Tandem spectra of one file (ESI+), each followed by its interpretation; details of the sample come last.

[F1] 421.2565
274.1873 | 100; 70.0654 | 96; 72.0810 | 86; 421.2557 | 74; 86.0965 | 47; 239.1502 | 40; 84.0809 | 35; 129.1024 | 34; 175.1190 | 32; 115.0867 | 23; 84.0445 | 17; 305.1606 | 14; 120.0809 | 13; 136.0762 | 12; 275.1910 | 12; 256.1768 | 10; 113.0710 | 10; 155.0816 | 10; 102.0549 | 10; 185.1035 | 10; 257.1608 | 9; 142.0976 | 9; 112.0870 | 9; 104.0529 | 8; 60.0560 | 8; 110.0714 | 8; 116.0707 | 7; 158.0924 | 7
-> Ion C20H33N6O4+, likely [M+H]+ of C20H32N6O4; structure open. tR 1.9 min.
Structure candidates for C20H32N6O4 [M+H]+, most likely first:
- Val-Arg-Phe, CC(C)C(N)C(=O)NC(CCCN=C(N)N)C(=O)NC(Cc1ccccc1)C(=O)O (0.48)
- not listed (0.52)
Fragment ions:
- m/z 70.0654 C4H8N+
- m/z 72.0810 C4H10N+
- m/z 84.0445 C4H6NO+
- m/z 84.0809 C5H10N+
- m/z 86.0965 C5H12N+
- m/z 102.0549 C4H8NO2+
- m/z 110.0714 C5H8N3+
- m/z 112.0870 C5H10N3+
- m/z 113.0710 C5H9N2O+
- m/z 115.0867 C5H11N2O+
- m/z 116.0707 C5H10NO2+
- m/z 120.0809 C8H10N+
- m/z 129.1024 C6H13N2O+
- m/z 136.0762 C8H10NO+
- m/z 142.0976 C6H12N3O+
- m/z 155.0816 C7H11N2O2+
- m/z 158.0924 C6H12N3O2+
- m/z 175.1190 C6H15N4O2+
- m/z 185.1035 C7H13N4O2+
- m/z 239.1502 C11H19N4O2+
- m/z 256.1768 C11H22N5O2+
- m/z 257.1608 C11H21N4O3+
- m/z 274.1873 C11H24N5O3+
- m/z 305.1606 C15H21N4O3+
- m/z 421.2557 precursor

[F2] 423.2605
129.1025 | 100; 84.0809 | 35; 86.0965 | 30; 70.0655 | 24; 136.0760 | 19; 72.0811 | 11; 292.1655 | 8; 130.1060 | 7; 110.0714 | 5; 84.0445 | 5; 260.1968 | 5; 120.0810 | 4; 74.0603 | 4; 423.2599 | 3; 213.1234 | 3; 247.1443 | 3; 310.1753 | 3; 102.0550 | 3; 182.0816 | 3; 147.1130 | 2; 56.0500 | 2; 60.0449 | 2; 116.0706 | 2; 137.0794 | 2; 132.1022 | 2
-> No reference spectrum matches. Tentative formulas, best first: C21H35N4O5+ 0.43. Low-mass fragments fit 136.0760 C8H10NO+, 129.1025 C6H13N2O+, 86.0965 C5H12N+, 84.0809 C5H10N+, 72.0811 C4H10N+, 70.0655 C4H8N+. Possible markers: 136.0760 (tyrosine immonium), 86.0965 (leucine or isoleucine immonium), 84.0809 (lysine or pipecolate immonium). tR 2.1 min.

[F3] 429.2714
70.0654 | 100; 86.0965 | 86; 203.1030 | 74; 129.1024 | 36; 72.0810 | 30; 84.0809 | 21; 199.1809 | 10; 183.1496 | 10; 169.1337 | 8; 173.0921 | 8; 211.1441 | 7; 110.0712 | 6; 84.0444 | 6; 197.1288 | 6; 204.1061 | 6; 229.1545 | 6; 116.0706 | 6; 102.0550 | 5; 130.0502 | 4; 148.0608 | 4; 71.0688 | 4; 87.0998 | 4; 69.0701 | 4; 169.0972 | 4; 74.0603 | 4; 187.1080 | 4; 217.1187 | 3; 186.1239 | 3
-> Ion C20H37N4O6+, likely [M+H]+ of C20H36N4O6; structure open. Class: Polypeptides. tR 1.9 min.
Fragment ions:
- m/z 69.0701 C5H9+
- m/z 70.0654 C4H8N+
- m/z 72.0810 C4H10N+
- m/z 84.0444 C4H6NO+
- m/z 84.0809 C5H10N+
- m/z 86.0965 C5H12N+
- m/z 102.0550 C4H8NO2+
- m/z 110.0712 C5H8N3+
- m/z 116.0706 C5H10NO2+
- m/z 129.1024 C6H13N2O+
- m/z 130.0502 C5H8NO3+
- m/z 148.0608 C5H10NO4+
- m/z 169.1337 C9H17N2O+
- m/z 173.0921 C7H13N2O3+
- m/z 183.1496 C10H19N2O+
- m/z 197.1288 C10H17N2O2+
- m/z 199.1809 C11H23N2O+
- m/z 203.1030 C8H15N2O4+
- m/z 211.1441 C11H19N2O2+
- m/z 229.1545 C11H21N2O3+

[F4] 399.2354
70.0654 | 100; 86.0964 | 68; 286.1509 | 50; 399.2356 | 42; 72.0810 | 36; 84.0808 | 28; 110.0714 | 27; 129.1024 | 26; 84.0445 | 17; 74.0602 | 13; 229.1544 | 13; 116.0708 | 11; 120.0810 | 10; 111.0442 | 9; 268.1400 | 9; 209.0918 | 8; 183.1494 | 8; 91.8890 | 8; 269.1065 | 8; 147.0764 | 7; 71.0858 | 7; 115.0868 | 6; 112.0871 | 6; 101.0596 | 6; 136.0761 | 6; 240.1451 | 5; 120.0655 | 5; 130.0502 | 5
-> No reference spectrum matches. Tentative formulas, best first: C17H31N6O5+ 0.31. Low-mass fragments fit 147.0764 C5H11N2O3+, 136.0761 C8H10NO+, 130.0502 C5H8NO3+, 129.1024 C6H13N2O+, 120.0810 C8H10N+, 120.0655 C4H10NO3+, 116.0708 C5H10NO2+, 115.0868 C5H11N2O+, 112.0871 C5H10N3+, 111.0442 C6H7O2+, 110.0714 C5H8N3+, 101.0596 C5H9O2+, 86.0964 C5H12N+, 84.0808 C5H10N+, 84.0445 C4H6NO+, 74.0602 C3H8NO+, 72.0810 C4H10N+, 71.0858 C5H11+, 70.0654 C4H8N+. Possible markers: 110.0714 (histidine immonium), 86.0964 (leucine or isoleucine immonium), 84.0808 (lysine or pipecolate immonium). tR 1.9 min.

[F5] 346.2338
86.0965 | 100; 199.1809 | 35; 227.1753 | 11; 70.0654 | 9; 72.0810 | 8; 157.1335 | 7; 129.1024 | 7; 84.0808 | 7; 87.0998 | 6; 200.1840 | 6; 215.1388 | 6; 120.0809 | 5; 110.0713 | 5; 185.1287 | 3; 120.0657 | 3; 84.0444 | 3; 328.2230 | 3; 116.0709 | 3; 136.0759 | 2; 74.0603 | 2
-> Tentatively Leu-Leu-Thr, CC(C)CC(N)C(=O)NC(CC(C)C)C(=O)NC(C(=O)O)C(C)O or a related isomer (C16H31N3O5, [M+H]+). Class: Polypeptides. tR 2.0 min.
Fragment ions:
- m/z 70.0654 C4H8N+
- m/z 72.0810 C4H10N+
- m/z 84.0808 C5H10N+
- m/z 86.0965 C5H12N+
- m/z 110.0713 C5H8N3+
- m/z 120.0809 C8H10N+
- m/z 129.1024 C6H13N2O+
- m/z 157.1335 C8H17N2O+
- m/z 199.1809 C11H23N2O+
- m/z 215.1388 C10H19N2O3+
- m/z 227.1753 C12H23N2O2+

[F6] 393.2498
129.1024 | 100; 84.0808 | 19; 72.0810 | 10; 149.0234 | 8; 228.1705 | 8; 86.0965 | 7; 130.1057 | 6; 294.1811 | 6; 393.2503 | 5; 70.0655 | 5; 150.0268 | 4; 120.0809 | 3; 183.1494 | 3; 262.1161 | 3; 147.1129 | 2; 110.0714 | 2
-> Tentatively Val-Lys-Phe, CC(C)C(N)C(=O)NC(CCCCN)C(=O)NC(Cc1ccccc1)C(=O)O or a related isomer (C20H32N4O4, [M+H]+). tR 1.8 min.
Structure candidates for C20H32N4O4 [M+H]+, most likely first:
- Val-Lys-Phe, CC(C)C(N)C(=O)NC(CCCCN)C(=O)NC(Cc1ccccc1)C(=O)O (0.60)
- not listed (0.40)
Fragment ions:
- m/z 70.0655 C4H8N+
- m/z 72.0810 C4H10N+
- m/z 84.0808 C5H10N+
- m/z 86.0965 C5H12N+
- m/z 129.1024 C6H13N2O+
- m/z 149.0234 C8H5O3+
- m/z 228.1705 C11H22N3O2+
- m/z 294.1811 C15H24N3O3+ loss of C5H9NO
- m/z 393.2503 precursor

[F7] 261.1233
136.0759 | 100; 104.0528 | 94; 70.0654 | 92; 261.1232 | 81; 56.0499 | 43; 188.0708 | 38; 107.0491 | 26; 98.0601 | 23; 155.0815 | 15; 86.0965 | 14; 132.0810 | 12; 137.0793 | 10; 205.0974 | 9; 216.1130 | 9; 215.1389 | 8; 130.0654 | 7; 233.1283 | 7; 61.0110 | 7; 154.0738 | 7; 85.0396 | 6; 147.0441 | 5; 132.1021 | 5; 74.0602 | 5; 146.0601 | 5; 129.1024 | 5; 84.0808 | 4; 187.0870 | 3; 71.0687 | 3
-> Tentatively cyclo(tyrosyl-prolyl), O=C1NC(Cc2ccc(O)cc2)C(=O)N2CCCC12 or a related isomer (C14H16N2O3, [M+H]+). Class: Carboxylic acids and derivatives. tR 1.8 min.
Structure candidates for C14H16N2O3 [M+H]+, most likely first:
- cyclo(tyrosyl-prolyl), O=C1NC(Cc2ccc(O)cc2)C(=O)N2CCCC12 (0.65)
- O=C1NC2CCCN(C2=O)C1Cc1ccc(O)cc1 (0.04)
- not listed (0.31)
Fragment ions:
- m/z 56.0499 C3H6N+
- m/z 70.0654 C4H8N+
- m/z 74.0602 C3H8NO+
- m/z 84.0808 C5H10N+
- m/z 85.0396 C3H5N2O+
- m/z 86.0965 C5H12N+
- m/z 98.0601 C5H8NO+
- m/z 107.0491 C7H7O+
- m/z 129.1024 C6H13N2O+
- m/z 130.0654 C9H8N+
- m/z 132.0810 C9H10N+
- m/z 136.0759 C8H10NO+
- m/z 146.0601 C9H8NO+
- m/z 147.0441 C9H7O2+
- m/z 155.0815 C7H11N2O2+
- m/z 188.0708 C11H10NO2+ loss of C3H7NO
- m/z 205.0974 C11H13N2O2+ loss of C3H4O
- m/z 233.1283 C13H17N2O2+ loss of CO
- m/z 261.1232 precursor

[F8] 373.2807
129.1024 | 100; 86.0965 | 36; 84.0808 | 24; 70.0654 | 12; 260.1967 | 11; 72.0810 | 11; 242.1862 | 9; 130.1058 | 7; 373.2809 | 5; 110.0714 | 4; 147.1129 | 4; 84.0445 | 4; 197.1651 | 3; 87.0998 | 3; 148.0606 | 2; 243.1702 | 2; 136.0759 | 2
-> Tentatively Lys-Ile-Leu, CCC(C)C(NC(=O)C(N)CCCCN)C(=O)NC(CC(C)C)C(=O)O or a related isomer (C18H36N4O4, [M+H]+). tR 2.1 min.
Fragment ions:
- m/z 70.0654 C4H8N+
- m/z 72.0810 C4H10N+
- m/z 84.0808 C5H10N+
- m/z 86.0965 C5H12N+
- m/z 110.0714 C5H8N3+
- m/z 129.1024 C6H13N2O+
- m/z 242.1862 C12H24N3O2+
- m/z 260.1967 C12H26N3O3+
- m/z 373.2809 precursor

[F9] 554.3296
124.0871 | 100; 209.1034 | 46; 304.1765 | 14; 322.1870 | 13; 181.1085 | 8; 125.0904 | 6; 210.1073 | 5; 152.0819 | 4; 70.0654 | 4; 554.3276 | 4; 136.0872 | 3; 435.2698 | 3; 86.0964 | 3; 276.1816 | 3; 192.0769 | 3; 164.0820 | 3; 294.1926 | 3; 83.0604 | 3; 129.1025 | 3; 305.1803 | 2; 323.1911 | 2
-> Ion C25H44N7O7+, likely [M+H]+ of C25H43N7O7; structure open. tR 1.9 min.
Fragment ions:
- m/z 70.0654 C4H8N+
- m/z 124.0871 C6H10N3+
- m/z 152.0819 C7H10N3O+
- m/z 181.1085 C8H13N4O+
- m/z 209.1034 C9H13N4O2+
- m/z 554.3276 precursor

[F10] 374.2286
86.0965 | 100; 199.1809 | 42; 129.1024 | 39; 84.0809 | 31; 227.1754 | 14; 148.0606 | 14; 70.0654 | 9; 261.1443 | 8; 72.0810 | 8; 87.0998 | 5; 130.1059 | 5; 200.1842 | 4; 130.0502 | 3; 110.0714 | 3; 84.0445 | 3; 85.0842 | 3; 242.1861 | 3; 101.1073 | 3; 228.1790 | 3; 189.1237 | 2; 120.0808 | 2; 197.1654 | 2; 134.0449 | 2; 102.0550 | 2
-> Tentatively Ile-Ile-Glu, CCC(C)C(N)C(=O)NC(C(=O)NC(CCC(=O)O)C(=O)O)C(C)CC or a related isomer (C17H31N3O6, [M+H]+). tR 1.9 min.
Structure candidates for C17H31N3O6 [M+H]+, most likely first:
- Ile-Ile-Glu, CCC(C)C(N)C(=O)NC(C(=O)NC(CCC(=O)O)C(=O)O)C(C)CC (0.16)
- Leu-Leu-Glu, CC(C)CC(N)C(=O)NC(CC(C)C)C(=O)NC(CCC(=O)O)C(=O)O (0.10)
- Ile-Leu-Glu, CCC(C)C(N)C(=O)NC(CC(C)C)C(=O)NC(CCC(=O)O)C(=O)O (0.07)
- Leu-Ile-Glu, CCC(C)C(NC(=O)C(N)CC(C)C)C(=O)NC(CCC(=O)O)C(=O)O (0.05)
- not listed (0.62)
Fragment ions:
- m/z 70.0654 C4H8N+
- m/z 72.0810 C4H10N+
- m/z 84.0809 C5H10N+
- m/z 86.0965 C5H12N+
- m/z 129.1024 C6H13N2O+
- m/z 148.0606 C5H10NO4+
- m/z 199.1809 C11H23N2O+
- m/z 227.1754 C12H23N2O2+
- m/z 261.1443 C11H21N2O5+

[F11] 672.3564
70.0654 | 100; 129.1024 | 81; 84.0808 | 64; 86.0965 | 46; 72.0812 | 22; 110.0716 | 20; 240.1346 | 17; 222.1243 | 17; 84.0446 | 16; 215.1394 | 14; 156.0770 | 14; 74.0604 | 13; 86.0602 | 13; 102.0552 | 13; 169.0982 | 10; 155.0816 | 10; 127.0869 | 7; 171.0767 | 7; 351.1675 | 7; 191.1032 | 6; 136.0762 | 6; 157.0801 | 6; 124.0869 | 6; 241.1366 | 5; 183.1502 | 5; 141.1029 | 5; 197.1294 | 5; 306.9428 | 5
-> Best ion formula, uncertain: C29H50N7O11+. The call may need more than this one scan. tR 2.1 min.
Fragment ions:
- m/z 70.0654 C4H8N+
- m/z 72.0812 C4H10N+
- m/z 74.0604 C3H8NO+
- m/z 84.0446 C4H6NO+
- m/z 84.0808 C5H10N+
- m/z 86.0602 C4H8NO+
- m/z 86.0965 C5H12N+
- m/z 102.0552 C4H8NO2+
- m/z 110.0716 C5H8N3+
- m/z 124.0869 C6H10N3+
- m/z 127.0869 C6H11N2O+
- m/z 129.1024 C6H13N2O+
- m/z 136.0762 C8H10NO+
- m/z 141.1029 C7H13N2O+
- m/z 155.0816 C7H11N2O2+
- m/z 156.0770 C6H10N3O2+
- m/z 169.0982 C8H13N2O2+
- m/z 171.0767 C7H11N2O3+
- m/z 183.1502 C10H19N2O+
- m/z 197.1294 C10H17N2O2+
- m/z 215.1394 C10H19N2O3+
- m/z 222.1243 C11H16N3O2+
- m/z 240.1346 C11H18N3O3+
- m/z 351.1675 C16H23N4O5+

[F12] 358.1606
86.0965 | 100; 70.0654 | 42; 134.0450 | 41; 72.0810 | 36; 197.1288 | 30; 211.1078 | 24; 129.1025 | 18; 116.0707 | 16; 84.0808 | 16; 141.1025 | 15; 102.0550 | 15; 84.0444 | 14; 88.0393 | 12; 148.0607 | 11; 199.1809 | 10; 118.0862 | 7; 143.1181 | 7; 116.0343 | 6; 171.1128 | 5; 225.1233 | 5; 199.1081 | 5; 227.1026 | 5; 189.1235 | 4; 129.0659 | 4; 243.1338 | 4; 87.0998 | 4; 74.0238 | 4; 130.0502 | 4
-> Ion C15H24N3O7+, likely [M+H]+ of C15H23N3O7; structure open. tR 1.8 min.
Fragment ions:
- m/z 70.0654 C4H8N+
- m/z 72.0810 C4H10N+
- m/z 74.0238 C2H4NO2+
- m/z 84.0444 C4H6NO+
- m/z 84.0808 C5H10N+
- m/z 86.0965 C5H12N+
- m/z 88.0393 C3H6NO2+
- m/z 102.0550 C4H8NO2+
- m/z 116.0343 C4H6NO3+
- m/z 116.0707 C5H10NO2+
- m/z 118.0862 C5H12NO2+
- m/z 129.0659 C5H9N2O2+
- m/z 129.1025 C6H13N2O+
- m/z 130.0502 C5H8NO3+
- m/z 134.0450 C4H8NO4+
- m/z 141.1025 C7H13N2O+
- m/z 143.1181 C7H15N2O+
- m/z 148.0607 C5H10NO4+
- m/z 171.1128 C8H15N2O2+
- m/z 189.1235 C8H17N2O3+
- m/z 197.1288 C10H17N2O2+
- m/z 199.1081 C9H15N2O3+
- m/z 211.1078 C10H15N2O3+
- m/z 225.1233 C11H17N2O3+
- m/z 227.1026 C10H15N2O4+
- m/z 243.1338 C11H19N2O4+

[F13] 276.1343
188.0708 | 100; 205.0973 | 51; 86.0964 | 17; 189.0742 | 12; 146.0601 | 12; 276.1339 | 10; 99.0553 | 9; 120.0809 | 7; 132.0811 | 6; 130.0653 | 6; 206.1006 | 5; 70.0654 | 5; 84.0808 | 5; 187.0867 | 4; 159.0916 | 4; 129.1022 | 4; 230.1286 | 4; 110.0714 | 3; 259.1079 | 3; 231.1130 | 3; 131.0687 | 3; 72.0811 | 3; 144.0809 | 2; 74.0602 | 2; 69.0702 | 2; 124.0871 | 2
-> Likely Alanyl-tryptophan, CC(N)C(=O)NC(Cc1c[nH]c2ccccc12)C(=O)O or a close isomer (C14H17N3O3, [M+H]+). tR 1.8 min.
Structure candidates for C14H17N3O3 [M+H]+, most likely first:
- Alanyl-tryptophan, CC(N)C(=O)NC(Cc1c[nH]c2ccccc12)C(=O)O (0.72)
- not listed (0.28)
Fragment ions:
- m/z 70.0654 C4H8N+
- m/z 84.0808 C5H10N+
- m/z 86.0964 C5H12N+
- m/z 99.0553 C4H7N2O+
- m/z 120.0809 C8H10N+
- m/z 130.0653 C9H8N+
- m/z 132.0811 C9H10N+
- m/z 146.0601 C9H8NO+
- m/z 187.0867 C11H11N2O+ loss of C3H7NO2
- m/z 188.0708 C11H10NO2+ loss of C3H8N2O
- m/z 205.0973 C11H13N2O2+ loss of C3H5NO
- m/z 276.1339 precursor

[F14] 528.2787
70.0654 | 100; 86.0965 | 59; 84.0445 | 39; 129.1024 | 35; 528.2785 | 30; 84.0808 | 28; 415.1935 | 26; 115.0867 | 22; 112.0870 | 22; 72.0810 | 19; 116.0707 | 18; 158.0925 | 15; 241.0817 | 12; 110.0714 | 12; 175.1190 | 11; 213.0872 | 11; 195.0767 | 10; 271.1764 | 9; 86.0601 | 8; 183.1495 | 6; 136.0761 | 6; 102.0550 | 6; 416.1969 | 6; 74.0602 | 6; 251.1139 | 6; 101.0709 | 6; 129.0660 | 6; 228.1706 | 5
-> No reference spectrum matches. No formula scored well. Low-mass fragments fit 158.0925 C6H12N3O2+, 136.0761 C8H10NO+, 129.1024 C6H13N2O+, 129.0660 C5H9N2O2+, 116.0707 C5H10NO2+, 115.0867 C5H11N2O+, 112.0870 C5H10N3+, 110.0714 C5H8N3+, 102.0550 C4H8NO2+, 101.0709 C4H9N2O+, 86.0965 C5H12N+, 86.0601 C4H8NO+, 84.0808 C5H10N+, 84.0445 C4H6NO+, 74.0602 C3H8NO+, 72.0810 C4H10N+, 70.0654 C4H8N+. Possible markers: 86.0965 (leucine or isoleucine immonium), 84.0808 (lysine or pipecolate immonium), 84.0445 (glutamate or glutamine fragment). tR 2.1 min.

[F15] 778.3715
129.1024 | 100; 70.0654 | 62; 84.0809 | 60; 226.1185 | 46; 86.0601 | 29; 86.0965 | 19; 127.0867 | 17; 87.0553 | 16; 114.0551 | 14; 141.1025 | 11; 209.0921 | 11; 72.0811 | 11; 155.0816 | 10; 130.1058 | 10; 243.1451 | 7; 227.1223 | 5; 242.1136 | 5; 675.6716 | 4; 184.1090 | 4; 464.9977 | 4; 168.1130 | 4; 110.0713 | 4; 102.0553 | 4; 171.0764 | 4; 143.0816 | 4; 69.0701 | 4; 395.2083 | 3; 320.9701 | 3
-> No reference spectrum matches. No formula scored well. Low-mass fragments fit 155.0816 C7H11N2O2+, 141.1025 C7H13N2O+, 129.1024 C6H13N2O+, 127.0867 C6H11N2O+, 114.0551 C5H8NO2+, 87.0553 C3H7N2O+, 86.0965 C5H12N+, 86.0601 C4H8NO+, 84.0809 C5H10N+, 72.0811 C4H10N+, 70.0654 C4H8N+. Possible markers: 86.0965 (leucine or isoleucine immonium), 84.0809 (lysine or pipecolate immonium), 70.0654 (proline immonium). tR 2.1 min.

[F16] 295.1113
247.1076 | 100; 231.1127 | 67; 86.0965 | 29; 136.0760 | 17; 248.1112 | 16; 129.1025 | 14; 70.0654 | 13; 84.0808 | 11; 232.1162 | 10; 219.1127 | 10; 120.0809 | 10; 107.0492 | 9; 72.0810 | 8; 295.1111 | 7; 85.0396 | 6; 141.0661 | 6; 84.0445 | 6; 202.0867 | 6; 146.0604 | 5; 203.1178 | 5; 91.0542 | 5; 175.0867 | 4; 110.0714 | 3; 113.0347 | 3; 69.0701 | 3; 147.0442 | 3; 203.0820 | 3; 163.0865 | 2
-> Tentatively CSCCC1NC(=O)C(Cc2ccc(O)cc2)NC1=O or a related isomer (C14H18N2O3S, [M+H]+). tR 1.9 min.
Structure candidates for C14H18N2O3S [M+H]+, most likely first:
- CSCCC1NC(=O)C(Cc2ccc(O)cc2)NC1=O (0.51)
- not listed (0.49)
Fragment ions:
- m/z 70.0654 C4H8N+
- m/z 72.0810 C4H10N+
- m/z 84.0445 C4H6NO+
- m/z 84.0808 C5H10N+
- m/z 85.0396 C3H5N2O+
- m/z 86.0965 C5H12N+
- m/z 91.0542 C7H7+
- m/z 107.0492 C7H7O+
- m/z 120.0809 C8H10N+
- m/z 129.1025 C6H13N2O+
- m/z 136.0760 C8H10NO+
- m/z 141.0661 C6H9N2O2+
- m/z 146.0604 C9H8NO+
- m/z 175.0867 C10H11N2O+
- m/z 202.0867 C12H12NO2+ loss of C2H7NOS
- m/z 203.1178 C12H15N2O+ loss of C2H4O2S
- m/z 219.1127 C12H15N2O2+ loss of C2H4OS
- m/z 231.1127 C13H15N2O2+ loss of CH4OS
- m/z 247.1076 C13H15N2O3+ loss of CH4S
- m/z 295.1111 precursor

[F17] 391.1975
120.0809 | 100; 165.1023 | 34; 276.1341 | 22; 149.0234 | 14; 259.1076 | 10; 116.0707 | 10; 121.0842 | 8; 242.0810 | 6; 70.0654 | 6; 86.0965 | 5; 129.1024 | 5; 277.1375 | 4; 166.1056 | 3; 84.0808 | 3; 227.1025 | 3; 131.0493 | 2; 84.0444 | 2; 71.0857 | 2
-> Tentatively Phe-Gln-Pro, NC(=O)CCC(NC(=O)C(N)Cc1ccccc1)C(=O)N1CCCC1C(=O)O or a related isomer (C19H26N4O5, [M+H]+). Class: Carboxylic acids and derivatives. tR 2.0 min.
Structure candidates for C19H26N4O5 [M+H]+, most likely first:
- Phe-Gln-Pro, NC(=O)CCC(NC(=O)C(N)Cc1ccccc1)C(=O)N1CCCC1C(=O)O (0.68)
- not listed (0.32)
Fragment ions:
- m/z 70.0654 C4H8N+
- m/z 86.0965 C5H12N+
- m/z 116.0707 C5H10NO2+
- m/z 120.0809 C8H10N+
- m/z 129.1024 C6H13N2O+
- m/z 149.0234 C8H5O3+
- m/z 165.1023 C9H13N2O+
- m/z 242.0810 C14H12NO3+
- m/z 259.1076 C14H15N2O3+
- m/z 276.1341 C14H18N3O3+

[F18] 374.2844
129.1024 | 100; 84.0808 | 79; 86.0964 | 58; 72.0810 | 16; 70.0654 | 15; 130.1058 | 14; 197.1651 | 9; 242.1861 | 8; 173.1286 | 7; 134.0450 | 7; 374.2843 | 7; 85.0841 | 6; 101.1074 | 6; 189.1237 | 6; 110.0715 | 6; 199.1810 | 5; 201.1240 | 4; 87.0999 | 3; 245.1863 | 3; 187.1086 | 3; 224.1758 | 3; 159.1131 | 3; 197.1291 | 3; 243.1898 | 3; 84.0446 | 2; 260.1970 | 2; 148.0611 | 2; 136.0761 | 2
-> Tentatively Leu-Lys-Leu, CC(C)CC(N)C(=O)NC(CCCCN)C(=O)NC(CC(C)C)C(=O)O or a related isomer (C18H36N4O4, [M+H]+). What was isolated is the M+1 isotope of that ion. tR 1.9 min.

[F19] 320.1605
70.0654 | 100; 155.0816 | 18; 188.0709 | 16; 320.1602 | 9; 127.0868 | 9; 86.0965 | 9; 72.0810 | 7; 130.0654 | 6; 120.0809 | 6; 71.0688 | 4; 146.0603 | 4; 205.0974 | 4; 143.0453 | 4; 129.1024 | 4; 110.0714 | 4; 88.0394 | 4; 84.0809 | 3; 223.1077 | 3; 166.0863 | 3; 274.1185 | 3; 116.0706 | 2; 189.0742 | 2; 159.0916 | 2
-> Tentatively Pro-Gly-Phe, O=C(CNC(=O)C1CCCN1)NC(Cc1ccccc1)C(=O)O or a related isomer (C16H21N3O4, [M+H]+). tR 2.0 min.
Structure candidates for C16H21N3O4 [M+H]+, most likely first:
- Pro-Gly-Phe, O=C(CNC(=O)C1CCCN1)NC(Cc1ccccc1)C(=O)O (0.66)
- not listed (0.34)
Fragment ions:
- m/z 70.0654 C4H8N+
- m/z 72.0810 C4H10N+
- m/z 86.0965 C5H12N+
- m/z 120.0809 C8H10N+
- m/z 127.0868 C6H11N2O+
- m/z 130.0654 C9H8N+
- m/z 146.0603 C9H8NO+
- m/z 155.0816 C7H11N2O2+
- m/z 188.0709 C11H10NO2+
- m/z 205.0974 C11H13N2O2+
- m/z 320.1602 precursor

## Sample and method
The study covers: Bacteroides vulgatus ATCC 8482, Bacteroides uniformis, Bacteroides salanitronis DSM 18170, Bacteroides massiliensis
Instrument: Q Exactive
Preparation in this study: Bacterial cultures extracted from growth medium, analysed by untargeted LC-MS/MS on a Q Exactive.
Treatment: no bile acids (control)
Material: bacterial culture
Time: 72 h
Strain: G000012845 | Parabacteroides distasonis CL03T12C09
Data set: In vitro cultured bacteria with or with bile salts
